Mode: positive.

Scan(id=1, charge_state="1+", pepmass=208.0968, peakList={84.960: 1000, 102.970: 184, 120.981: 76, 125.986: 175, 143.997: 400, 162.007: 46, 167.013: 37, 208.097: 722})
Probably not a sample metabolite as such: calcium adduct ion, CaC5H18N3O3+. Elutes at 5.2 min.

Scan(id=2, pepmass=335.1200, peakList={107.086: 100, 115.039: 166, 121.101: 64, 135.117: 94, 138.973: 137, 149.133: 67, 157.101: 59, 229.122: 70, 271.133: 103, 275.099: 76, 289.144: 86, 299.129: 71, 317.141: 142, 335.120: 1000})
Mass differences fit C2H4O2 to 275.099. Small ions: 157.101 C12H13+, 135.117 C10H15+, 121.101 C9H13+, 115.039 C5H7O3+, 107.086 C8H11+. No confident formula. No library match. Elutes at 5.5 min.

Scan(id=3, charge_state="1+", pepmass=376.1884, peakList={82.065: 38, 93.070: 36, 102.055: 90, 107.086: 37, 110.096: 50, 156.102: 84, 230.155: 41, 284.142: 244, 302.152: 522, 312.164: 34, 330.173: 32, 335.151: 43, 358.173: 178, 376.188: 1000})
Small ions: 156.102 C8H14NO2+, 110.096 C7H12N+, 107.086 C8H11+, 102.055 C4H8NO2+, 93.070 C7H9+, 82.065 C5H8N+. No confident formula. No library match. Elutes at 5.6 min.

Scan(id=4, charge_state="1+", pepmass=619.2758, peakList={124.075: (52, "C7H10NO+"), 148.075: 27, 204.049: 28, 266.846: 31, 311.175: (44, "C19H23N2O2+"), 315.136: 29, 406.180: (52, "C28H24NO2+"), 407.186: (59, "C25H27O5+"), 436.223: (483, "C25H30N3O4+ (C8H9NO4 lost)"), 480.211: 235, 601.267: (225, "C33H37N4O7+ (H2O lost)"), 619.276: (1000, "C33H39N4O8+ (precursor)")})
Ion C33H39N4O8+, likely [M+H]+ of C33H38N4O8; structure open. Likely class: Tetrapyrroles and derivatives. Elutes at 6.3 min.

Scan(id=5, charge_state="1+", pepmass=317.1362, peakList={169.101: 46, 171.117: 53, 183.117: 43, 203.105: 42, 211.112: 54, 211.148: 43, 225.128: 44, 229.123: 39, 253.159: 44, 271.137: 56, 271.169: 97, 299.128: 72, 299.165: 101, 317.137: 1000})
Small ions: 171.117 C13H15+. No confident formula. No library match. Elutes at 6.9 min.

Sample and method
Source given for the study: environmental samples
MS platform: Q Exactive
This injection: extract: solid phase extraction (PPL), methanol; method: C18 reverse phase, Q Exactive, positive ESI; material: dissolved organic matter from seawater (PPL extract); setting: oxycline
Title: Lab ETNP 2017 and 2018
